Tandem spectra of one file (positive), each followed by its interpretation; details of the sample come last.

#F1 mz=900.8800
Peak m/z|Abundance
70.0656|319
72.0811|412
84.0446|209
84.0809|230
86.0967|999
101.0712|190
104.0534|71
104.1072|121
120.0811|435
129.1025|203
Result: Low-mass fragments fit 129.1025 C6H13N2O+, 120.0811 C8H10N+, 104.1072 C5H14NO+, 101.0712 C4H9N2O+, 86.0967 C5H12N+, 84.0809 C5H10N+, 84.0446 C4H6NO+, 72.0811 C4H10N+, 70.0656 C4H8N+. No confident formula. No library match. Observed at 357 s.

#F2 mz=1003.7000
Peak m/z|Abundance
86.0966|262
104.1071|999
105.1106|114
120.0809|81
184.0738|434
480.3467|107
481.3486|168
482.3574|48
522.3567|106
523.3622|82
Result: Low-mass fragments fit 120.0809 C8H10N+, 104.1071 C5H14NO+, 86.0966 C5H12N+. No confident formula. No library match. Observed at 384 s.

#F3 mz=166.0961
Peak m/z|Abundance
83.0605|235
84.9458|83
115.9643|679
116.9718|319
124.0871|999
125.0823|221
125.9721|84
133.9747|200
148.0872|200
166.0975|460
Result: Low-mass fragments fit 148.0872 C8H10N3+, 125.0823 C5H9N4+, 124.0871 C6H10N3+, 83.0605 C4H7N2+. No confident formula. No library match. Observed at 642 s.

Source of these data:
Organism or sample type: Mus musculus
Instrument: Q Exactive
Run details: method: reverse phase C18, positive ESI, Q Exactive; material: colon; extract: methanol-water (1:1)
Dataset: ABX 3D Mouse Plates 1-16
